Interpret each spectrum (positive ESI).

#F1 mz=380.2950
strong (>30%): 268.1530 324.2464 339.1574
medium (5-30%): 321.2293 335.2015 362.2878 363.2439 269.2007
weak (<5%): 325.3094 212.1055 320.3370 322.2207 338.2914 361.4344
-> Tentative composition C26H38NO+. This scan alone may not settle the call. Much of the strong signal is not assigned to this ion. Eluted at 25.1 min.

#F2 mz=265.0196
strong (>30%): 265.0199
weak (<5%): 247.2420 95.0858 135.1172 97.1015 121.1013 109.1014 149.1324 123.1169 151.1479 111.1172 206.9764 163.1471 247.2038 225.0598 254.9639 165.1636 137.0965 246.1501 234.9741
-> Unknown. Eluted at 24.2 min.

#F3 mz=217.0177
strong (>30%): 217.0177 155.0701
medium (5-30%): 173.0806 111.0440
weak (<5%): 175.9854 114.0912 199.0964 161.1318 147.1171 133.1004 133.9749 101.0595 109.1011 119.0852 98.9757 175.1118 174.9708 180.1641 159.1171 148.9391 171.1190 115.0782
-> Fragments with one fitting formula: 111.0440 C6H7O2+. Eluted at 25.1 min.

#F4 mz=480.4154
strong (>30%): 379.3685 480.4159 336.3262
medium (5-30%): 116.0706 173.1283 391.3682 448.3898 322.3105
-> Ranked ion formulas (unconfirmed): C28H54N3O3+ (score 0.73, explains 97%). If right, neutral C28H53N3O3, [M+H]+. If C28H54N3O3+: peaks explained: 448.3898 C27H50N3O2+, 391.3682 C25H47N2O+, 379.3685 C24H47N2O+, 336.3262 C22H42NO+, 322.3105 C21H40NO+, 173.1283 C8H17N2O2+, 116.0706 C5H10NO2+. Eluted at 24.7 min.

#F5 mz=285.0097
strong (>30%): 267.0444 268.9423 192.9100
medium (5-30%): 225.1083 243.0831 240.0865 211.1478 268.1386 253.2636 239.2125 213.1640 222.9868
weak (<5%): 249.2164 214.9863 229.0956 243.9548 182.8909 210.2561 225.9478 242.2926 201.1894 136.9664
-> Likely inorganic or metal-containing ion. This scan alone may not settle the call. (p = 0.78). Eluted at 24.1 min.

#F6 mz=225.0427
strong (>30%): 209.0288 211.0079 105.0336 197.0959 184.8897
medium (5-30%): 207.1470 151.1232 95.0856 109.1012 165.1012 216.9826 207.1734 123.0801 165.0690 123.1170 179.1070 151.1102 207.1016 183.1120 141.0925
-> No annotation. Eluted at 24.1 min.

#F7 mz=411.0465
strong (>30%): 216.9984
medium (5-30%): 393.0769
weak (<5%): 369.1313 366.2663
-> Ranked ion formulas (unconfirmed): C18H16ClO9+ (score 0.28, explains 41%). Eluted at 24.5 min.

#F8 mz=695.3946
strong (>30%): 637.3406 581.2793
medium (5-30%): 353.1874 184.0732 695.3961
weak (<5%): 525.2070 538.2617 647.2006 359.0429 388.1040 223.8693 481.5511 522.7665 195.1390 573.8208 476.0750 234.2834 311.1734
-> Ranked ion formulas (unconfirmed): C32H59N2O14+ (score 0.21, explains 67%). Eluted at 25.2 min.

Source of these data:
Organism or sample type: Mus musculus
MS platform: LTQ Orbitrap Velos Pro
Study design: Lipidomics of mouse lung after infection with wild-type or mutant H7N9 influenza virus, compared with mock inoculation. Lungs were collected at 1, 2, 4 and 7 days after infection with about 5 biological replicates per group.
Sample metadata: material: lung; time: 1 days; method: lipidomics LC-MS/MS positive mode, LTQ Orbitrap Velos Pro
Dataset: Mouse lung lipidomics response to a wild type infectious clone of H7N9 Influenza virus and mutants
Tags: omics, lipidomics, H7N9
